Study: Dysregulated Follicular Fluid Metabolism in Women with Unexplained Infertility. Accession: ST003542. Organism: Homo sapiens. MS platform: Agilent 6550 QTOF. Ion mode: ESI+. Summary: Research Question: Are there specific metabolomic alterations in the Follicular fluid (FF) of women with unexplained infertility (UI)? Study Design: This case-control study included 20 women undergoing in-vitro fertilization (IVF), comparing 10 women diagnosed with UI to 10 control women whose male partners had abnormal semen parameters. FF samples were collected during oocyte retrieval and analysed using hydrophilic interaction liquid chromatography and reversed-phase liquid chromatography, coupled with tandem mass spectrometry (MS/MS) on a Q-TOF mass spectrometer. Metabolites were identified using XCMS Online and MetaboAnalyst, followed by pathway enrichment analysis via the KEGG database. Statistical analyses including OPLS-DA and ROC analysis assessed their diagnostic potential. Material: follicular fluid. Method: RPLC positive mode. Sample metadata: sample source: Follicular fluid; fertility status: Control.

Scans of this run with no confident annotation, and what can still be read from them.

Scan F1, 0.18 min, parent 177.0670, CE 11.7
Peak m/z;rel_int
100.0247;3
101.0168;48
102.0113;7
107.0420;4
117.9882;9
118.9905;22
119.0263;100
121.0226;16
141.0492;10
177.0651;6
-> Formula candidates: C6H13N2O2S+ 0.09.

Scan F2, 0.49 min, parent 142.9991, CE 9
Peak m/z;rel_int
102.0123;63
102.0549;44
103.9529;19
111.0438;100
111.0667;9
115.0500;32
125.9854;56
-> No annotation.

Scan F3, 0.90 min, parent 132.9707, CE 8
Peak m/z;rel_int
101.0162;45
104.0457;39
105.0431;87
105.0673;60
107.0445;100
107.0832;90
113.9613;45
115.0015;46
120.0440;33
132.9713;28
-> No confident match or formula.

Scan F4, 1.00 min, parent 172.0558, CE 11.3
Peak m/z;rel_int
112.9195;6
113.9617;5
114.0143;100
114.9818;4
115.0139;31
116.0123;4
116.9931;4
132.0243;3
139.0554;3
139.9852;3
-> Reads as magnesium adduct ion (MgC5H9N4Na+).

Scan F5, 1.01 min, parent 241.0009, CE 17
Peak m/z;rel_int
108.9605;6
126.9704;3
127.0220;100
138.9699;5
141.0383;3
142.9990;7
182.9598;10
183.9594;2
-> Unknown.

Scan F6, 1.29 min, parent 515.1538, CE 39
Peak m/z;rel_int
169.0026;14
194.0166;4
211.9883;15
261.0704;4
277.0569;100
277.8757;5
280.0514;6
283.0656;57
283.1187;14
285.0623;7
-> Ion formula probably C16H36KN4O8S2+. Another ion of the same compound would help confirm this.
Assigned peaks: 285.0623 = C9H17O8S+

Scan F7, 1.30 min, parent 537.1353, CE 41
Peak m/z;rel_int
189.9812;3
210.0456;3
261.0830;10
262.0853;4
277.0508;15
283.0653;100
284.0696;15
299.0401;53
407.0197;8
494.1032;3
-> Ion formula probably C16H35KN4NaO8S2+. Another ion of the same compound would help confirm this.

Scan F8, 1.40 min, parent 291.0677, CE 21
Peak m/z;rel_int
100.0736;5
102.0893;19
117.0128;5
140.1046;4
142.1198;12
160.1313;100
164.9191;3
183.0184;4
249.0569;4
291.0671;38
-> Ion formula probably C10H12N4NaO5+. Another ion of the same compound would help confirm this. Much of the strong signal is not assigned to this ion.

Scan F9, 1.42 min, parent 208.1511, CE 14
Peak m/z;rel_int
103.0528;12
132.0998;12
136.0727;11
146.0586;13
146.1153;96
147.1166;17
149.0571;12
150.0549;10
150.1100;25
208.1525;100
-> No confident match or formula.

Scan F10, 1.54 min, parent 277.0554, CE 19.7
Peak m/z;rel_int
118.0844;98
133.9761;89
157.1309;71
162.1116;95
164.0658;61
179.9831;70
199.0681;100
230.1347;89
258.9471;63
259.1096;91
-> Low-mass fragments fit 118.0844 C5H12NO2+.

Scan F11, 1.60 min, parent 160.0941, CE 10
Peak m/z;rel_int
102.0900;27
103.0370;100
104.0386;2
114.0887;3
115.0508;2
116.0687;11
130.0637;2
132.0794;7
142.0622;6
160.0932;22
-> Ion formula probably C10H11N2+. The selected precursor is its M+1 isotope peak.

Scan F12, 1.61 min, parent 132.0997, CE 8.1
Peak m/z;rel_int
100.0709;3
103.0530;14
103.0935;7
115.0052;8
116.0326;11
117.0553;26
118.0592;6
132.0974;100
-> Unassigned.

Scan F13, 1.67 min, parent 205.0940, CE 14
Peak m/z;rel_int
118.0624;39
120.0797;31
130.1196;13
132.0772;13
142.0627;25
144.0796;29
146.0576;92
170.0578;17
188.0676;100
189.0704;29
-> Neutral losses: NH3 to 188.0676, H2O + NH3 to 170.0578. Low-mass fragments fit 144.0796 C10H10N+, 120.0797 C8H10N+.

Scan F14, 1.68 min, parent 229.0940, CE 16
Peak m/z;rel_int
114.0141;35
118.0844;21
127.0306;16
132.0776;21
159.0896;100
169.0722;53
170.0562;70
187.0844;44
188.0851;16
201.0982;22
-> Ion formula C13H13N2O2+; adduct and structure open. This scan alone may not settle the call. Much of the strong signal is not assigned to this ion.

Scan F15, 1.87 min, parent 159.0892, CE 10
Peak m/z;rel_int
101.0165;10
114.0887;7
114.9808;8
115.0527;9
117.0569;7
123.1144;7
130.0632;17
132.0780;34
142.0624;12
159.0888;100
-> Neutral losses: NH3 to 142.0624, HCN to 132.0780. Low-mass fragments fit 130.0632 C9H8N+, 115.0527 C9H7+.
